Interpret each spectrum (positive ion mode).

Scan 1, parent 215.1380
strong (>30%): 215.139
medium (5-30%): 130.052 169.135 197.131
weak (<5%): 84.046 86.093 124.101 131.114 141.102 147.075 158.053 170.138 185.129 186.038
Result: Ion formula C10H19N2O3+; adduct and structure open. A better scan would help confirm this. Retention 64 s.

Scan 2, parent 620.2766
strong (>30%): 620.278 [C25H42N5O13+ (precursor)]
medium (5-30%): 187.143 [C9H19N2O2+] 188.072 [C11H10NO2+] 197.127 205.097 [C11H13N2O2+] 213.089 215.138 [C10H19N2O3+] 231.098 [C9H15N2O5+] 241.081 [C10H13N2O5+] 244.130 [C10H18N3O4+] 259.091 406.146 [C15H24N3O10+] 414.232 473.222
Result: Likely formula C25H41N5O13 ([M+H]+, ion C25H42N5O13+). Class: Polypeptides. A better scan would help confirm this. Estimated probability 0.91. Retention 65 s.

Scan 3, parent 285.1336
strong (>30%): 285.133 [C15H17N4O2+ (precursor)]
medium (5-30%): 110.071 [C5H8N3+] 127.086 [C6H11N2O+] 155.081 [C7H11N2O2+] 212.118 [C13H14N3+ loss of C2H3NO2] 229.155 257.136 [C14H17N4O+ loss of CO]
weak (<5%): 115.083 120.078 [C3H10N3O2+] 166.058 258.146 266.141 268.108 [C15H14N3O2+ loss of NH3] 268.166
Result: Tentatively CYCLO(-HIS-PHE), O=C1NC(Cc2cnc[nH]2)C(=O)NC1Cc1ccccc1 or a related isomer (C15H16N4O2, [M+H]+). Estimated probability 0.56. Retention 66 s.
Chance of each structure: CYCLO(-HIS-PHE), O=C1NC(Cc2cnc[nH]2)C(=O)NC1Cc1ccccc1 as [M+H]+, p=0.56 | Phe-his, NC(Cc1ccccc1)C(=O)NC(Cc1cnc[nH]1)C(=O)O as [M+H-H2O]+, p=0.03 | other, p=0.41

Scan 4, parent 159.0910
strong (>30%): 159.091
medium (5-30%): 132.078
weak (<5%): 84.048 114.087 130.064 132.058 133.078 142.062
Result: Ion formula C10H11N2+; adduct and structure open. A better scan would help confirm this. Retention 67 s.

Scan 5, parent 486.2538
strong (>30%): 245.113 [C10H17N2O5+] 486.256 [C21H36N5O8+ (precursor)]
medium (5-30%): 205.097 [C11H13N2O2+] 242.147 244.169 [C16H22NO+] 245.064 246.112 [C14H16NO3+] 247.115 260.162 281.113 [C13H17N2O5+]
weak (<5%): 227.075 229.157 355.167 [C20H23N2O4+] 484.321
Result: Likely formula C21H35N5O8 ([M+H]+, ion C21H36N5O8+). A better scan would help confirm this. Estimated probability 0.91. Retention 67 s.
Chance of each structure for C21H35N5O8 [M+H]+: CC(C)CC(N)C(=O)NC(CCC(N)=O)C(=O)N1CCCC1C(=O)NC(CCC(=O)O)C(=O)O (in silico), p=0.09 | CCC(C)C(N)C(=O)NC(CCC(N)=O)C(=O)N1CCCC1C(=O)NC(CCC(=O)O)C(=O)O (in silico), p=0.06 | other, p=0.85

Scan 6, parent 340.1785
strong (>30%): 244.129 323.144
medium (5-30%): 110.072 147.077 155.090 227.104 [C15H15O2+] 244.165 245.134 249.101 [C16H13N2O+ loss of C2H9N3O] 253.159 266.123 267.127 288.107 305.136 [C18H17N4O+ loss of H2O + NH3]
Result: Tentatively Alogliptin, Cn1c(=O)cc(N2CCCC(N)C2)n(Cc2ccccc2C#N)c1=O or a related isomer (C18H21N5O2, [M+H]+). A better scan would help confirm this. Estimated probability 0.55. Retention 68 s.
Chance of each structure for C18H21N5O2 [M+H]+: Alogliptin, Cn1c(=O)cc(N2CCCC(N)C2)n(Cc2ccccc2C#N)c1=O, p=0.31 | other, p=0.69

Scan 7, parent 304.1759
strong (>30%): 245.124 304.173 [C15H22N5O2+ (precursor)]
medium (5-30%): 169.104 173.053 188.070 [C11H10NO2+] 205.101 217.134 [C13H17N2O+ loss of C2H5N3O] 244.146 [C14H18N3O+ loss of CH4N2O] 245.087 246.135 [C12H16N5O+ loss of C3H6O] 257.151 259.165 302.130
weak (<5%): 167.076
Result: Tentatively N=C(N)NCCCC1NC(=O)C(Cc2ccccc2)NC1=O or a related isomer (C15H21N5O2, [M+H]+). A better scan would help confirm this. Estimated probability 0.59. Retention 71 s.
Chance of each structure for C15H21N5O2 [M+H]+: N=C(N)NCCCC1NC(=O)C(Cc2ccccc2)NC1=O, p=0.59 | other, p=0.41

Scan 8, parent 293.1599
strong (>30%): 293.160 [C14H21N4O3+ (precursor)]
medium (5-30%): 219.161 [C12H19N4+ loss of C2H2O3] 220.161 247.155 [C13H19N4O+ loss of CH2O2] 275.149 [C14H19N4O2+ loss of H2O]
weak (<5%): 120.080 [C8H10N+] 129.104 139.122 [C8H15N2+] 215.145 221.175 [C12H21N4+ loss of C2O3] 231.161 [C13H19N4+ loss of CH2O3] 240.098 240.139 265.167 [C13H21N4O2+ loss of CO]
Result: Tentative composition C14H21N4O3+. Estimated probability 0.78. Retention 72 s.

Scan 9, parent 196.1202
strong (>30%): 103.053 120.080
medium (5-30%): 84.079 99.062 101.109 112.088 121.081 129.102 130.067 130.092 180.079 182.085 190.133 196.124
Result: By mass alone: 101.109 C5H13N2+. Retention 78 s.

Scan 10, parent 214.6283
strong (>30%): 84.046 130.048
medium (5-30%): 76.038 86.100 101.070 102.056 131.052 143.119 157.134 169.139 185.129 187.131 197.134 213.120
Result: Unknown. Retention 78 s.

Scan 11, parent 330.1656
strong (>30%): 102.056 [C4H8NO2+] 106.048 [C3H8NO3+] 120.067 [C4H10NO3+] 183.112 [C9H15N2O2+] 243.130 312.158 [C14H22N3O5+ loss of H2O]
medium (5-30%): 120.044 [C7H6NO+] 144.081 [C10H10N+] 155.114 175.098 [C8H15O4+] 184.114 201.124 [C9H17N2O3+] 211.109 [C10H15N2O3+] 330.162 [C14H24N3O6+ (precursor)]
Result: Tentative composition C14H24N3O6+. A better scan would help confirm this. Estimated probability 0.72. Retention 80 s.

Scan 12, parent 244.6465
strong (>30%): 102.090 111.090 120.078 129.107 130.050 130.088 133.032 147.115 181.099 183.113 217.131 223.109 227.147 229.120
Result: Not annotated. Retention 82 s.

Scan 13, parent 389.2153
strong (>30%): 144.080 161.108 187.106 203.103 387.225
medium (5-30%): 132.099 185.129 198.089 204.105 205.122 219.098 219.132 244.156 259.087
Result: Not annotated. Retention 84 s.

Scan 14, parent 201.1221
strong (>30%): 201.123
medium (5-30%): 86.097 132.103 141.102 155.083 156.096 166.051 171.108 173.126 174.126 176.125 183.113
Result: Tentative composition C9H17N2O3+. Retention 85 s.

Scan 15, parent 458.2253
strong (>30%): 229.119 [C10H17N2O4+] 230.114 [C9H16N3O4+] 244.129 [C10H18N3O4+]
medium (5-30%): 183.111 187.109 [C8H15N2O3+] 201.124 [C9H17N2O3+] 211.108 [C10H15N2O3+] 215.137 [C10H19N2O3+] 216.137 [C14H18NO+] 228.132 231.113 [C13H15N2O2+] 245.123 [C9H17N4O4+] 456.281 458.227 [C19H32N5O8+ (precursor)]
Result: Likely formula C19H31N5O8 ([M+H]+, ion C19H32N5O8+). Estimated probability 0.76. Retention 85 s.
Chance of each structure for C19H31N5O8 [M+H]+: CC(C)C(NC(=O)C(N)CCC(=O)O)C(=O)N1CCCC1C(=O)NC(CC(N)=O)C(=O)O (in silico), p=0.16 | other, p=0.84

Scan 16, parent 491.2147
strong (>30%): 229.154 [C11H21N2O3+] 491.211 [C20H35N4O8S+ (precursor)]
medium (5-30%): 171.077 [C7H11N2O3+] 182.041 [C3H8N3O6+] 183.113 [C9H15N2O2+] 203.103 [C8H15N2O4+] 230.157 231.095 261.089 262.101 263.068 473.193 488.280 489.276
Result: Likely formula C20H34N4O8S ([M+H]+, ion C20H35N4O8S+). Class: Polypeptides. A better scan would help confirm this. Estimated probability 0.83. Retention 87 s.

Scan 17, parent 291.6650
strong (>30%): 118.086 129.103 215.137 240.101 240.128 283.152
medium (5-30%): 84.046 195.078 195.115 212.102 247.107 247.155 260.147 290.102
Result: By mass alone: 84.046 C4H6NO+. Commonly read as 84.046 (glutamate or glutamine fragment), though other structures fit. Retention 88 s.

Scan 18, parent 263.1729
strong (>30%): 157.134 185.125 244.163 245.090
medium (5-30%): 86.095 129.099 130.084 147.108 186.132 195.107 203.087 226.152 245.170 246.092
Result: Neutral losses: C6H6 to 185.125. By mass alone: 86.095 C5H12N+. Commonly read as 86.095 (leucine or isoleucine immonium), though other structures fit. Retention 88 s.

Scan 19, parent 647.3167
strong (>30%): 244.135 583.317 647.319 [C26H47N8O9S+ (precursor)]
medium (5-30%): 209.124 227.119 230.111 255.107 272.132 417.181 444.249 566.302 584.320 585.315 [C25H45N8O6S+ loss of CH2O3] 645.322
Result: Tentative composition C26H47N8O9S+. A better scan would help confirm this. Estimated probability 0.69. Retention 91 s.

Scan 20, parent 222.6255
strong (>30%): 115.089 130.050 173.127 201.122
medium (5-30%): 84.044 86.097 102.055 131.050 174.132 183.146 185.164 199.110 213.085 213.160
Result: Unassigned. Retention 92 s.

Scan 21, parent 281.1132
strong (>30%): 120.082 [C8H10N+] 166.086 [C9H12NO2+] 235.105 [C12H15N2O3+ loss of CH2O2] 281.112 [C13H17N2O5+ (precursor)]
medium (5-30%): 110.062 129.063 162.037 175.090 182.085 197.129 [C10H17N2O2+ loss of C3O3] 217.131 236.113 244.091 263.108
Result: Tentatively Asp-Phe, NC(CC(=O)O)C(=O)NC(Cc1ccccc1)C(=O)O or a related isomer (C13H16N2O5, [M+H]+). Class: Carboxylic acids and derivatives. Estimated probability 0.58. Retention 94 s.
Chance of each structure for C13H16N2O5 [M+H]+: Asp-Phe, NC(CC(=O)O)C(=O)NC(Cc1ccccc1)C(=O)O, p=0.58 | H-phe-asp-oh, NC(Cc1ccccc1)C(=O)NC(CC(=O)O)C(=O)O, p=0.10 | beta-aspartyl-phenylalanine, NC(CC(=O)NC(Cc1ccccc1)C(=O)O)C(=O)O, p=0.04 | other, p=0.28

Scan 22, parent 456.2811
strong (>30%): 244.128 [C10H18N3O4+]
medium (5-30%): 183.109 [C4H15N4O4+] 215.139 [C10H19N2O3+] 216.139 [C14H18NO+] 227.100 230.116 245.129 [C14H17N2O2+] 258.144 [C11H20N3O4+] 454.275 456.275
weak (<5%): 185.158 197.125 [C5H17N4O4+] 212.104 [C9H14N3O3+] 454.199
Result: Tentative composition C21H38N5O6+. Estimated probability 0.81. Retention 94 s.
Chance of each structure for C21H37N5O6 [M+H]+: CCC(C)C(N)C(=O)NC(C(=O)N1CCCC1C(=O)NC(CCC(N)=O)C(=O)O)C(C)C (in silico), p=0.06 | CC(C)CC(N)C(=O)NC(C(=O)N1CCCC1C(=O)NC(CCC(N)=O)C(=O)O)C(C)C (in silico), p=0.04 | other, p=0.90

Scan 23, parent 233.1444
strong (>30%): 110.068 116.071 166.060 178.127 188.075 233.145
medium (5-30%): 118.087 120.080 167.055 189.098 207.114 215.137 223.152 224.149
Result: No annotation. Retention 96 s.

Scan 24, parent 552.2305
strong (>30%): 203.101 [C8H15N2O4+]
medium (5-30%): 136.076 [C8H10NO+] 204.105 350.136 552.230 [C24H34N5O10+ (precursor)]
weak (<5%): 187.070 244.125 [C5H18N5O6+] 276.135 366.166 367.173 414.239 428.253 447.189 550.255
Result: Tentatively CC(NC(=O)C(N)CC(=O)O)C(=O)NC(Cc1ccc(O)cc1)C(=O)N1CCCC1C(=O)NC(CO)C(=O)O or a related isomer (C24H33N5O10, [M+H]+). Estimated probability 0.52. Retention 99 s.
Chance of each structure for C24H33N5O10 [M+H]+: CC(NC(=O)C(N)CC(=O)O)C(=O)NC(Cc1ccc(O)cc1)C(=O)N1CCCC1C(=O)NC(CO)C(=O)O, p=0.52 | other, p=0.48

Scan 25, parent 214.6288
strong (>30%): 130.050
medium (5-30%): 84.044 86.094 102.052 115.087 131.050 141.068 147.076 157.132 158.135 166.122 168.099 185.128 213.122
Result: No confident match or formula. Retention 100 s.

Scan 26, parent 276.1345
strong (>30%): 231.111 [C13H15N2O2+ loss of CH3NO] 259.107 [C14H15N2O3+ loss of NH3]
medium (5-30%): 120.081 [C8H10N+] 186.088 [C7H12N3O3+ loss of C7H6] 232.115 260.110 276.135 [C14H18N3O3+ (precursor)]
weak (<5%): 84.045 120.055 121.084 188.068 207.100 245.086 261.112
Result: Tentatively Cyclo(S-Phe-S-Gln), NC(=O)CCC1NC(=O)C(Cc2ccccc2)NC1=O or a related isomer (C14H17N3O3, [M+H]+). Class: Carboxylic acids and derivatives. Estimated probability 0.63. Retention 100 s.
Chance of each structure for C14H17N3O3 [M+H]+: Cyclo(S-Phe-S-Gln), NC(=O)CCC1NC(=O)C(Cc2ccccc2)NC1=O, p=0.63 | other, p=0.37

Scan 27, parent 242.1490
strong (>30%): 197.129 [C10H17N2O2+ loss of CH3NO] 225.124 [C11H17N2O3+ loss of NH3]
medium (5-30%): 226.128 242.149 [C11H20N3O3+ (precursor)]
weak (<5%): 86.092 116.070 129.059 169.136 194.121 197.084 198.106 198.127 215.137 [C10H19N2O3+ loss of HCN] 226.090
Result: Likely CC(C)CC1NC(=O)C(CCC(N)=O)NC1=O or a close isomer (C11H19N3O3, [M+H]+). Class: Carboxylic acids and derivatives. Estimated probability 0.70. Retention 105 s.
Chance of each structure for C11H19N3O3 [M+H]+: CC(C)CC1NC(=O)C(CCC(N)=O)NC1=O, p=0.70 | other, p=0.30

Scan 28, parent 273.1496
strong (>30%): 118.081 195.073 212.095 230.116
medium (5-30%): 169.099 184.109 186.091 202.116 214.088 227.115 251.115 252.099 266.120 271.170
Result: No annotation. Retention 105 s.

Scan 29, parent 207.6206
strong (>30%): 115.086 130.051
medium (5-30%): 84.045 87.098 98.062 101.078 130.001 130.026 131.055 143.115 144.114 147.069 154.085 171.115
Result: No confident match or formula. Retention 108 s.

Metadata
Organism or sample type: Staphylococcus epidermidis
MS platform: maXis
Material: bacterial culture supernatant extract
Setting: healthy human skin isolate
Medium: Tryptic Soy Broth
Extract: methanol
Dataset: Staphylococcus healthy skin isolates
Accession: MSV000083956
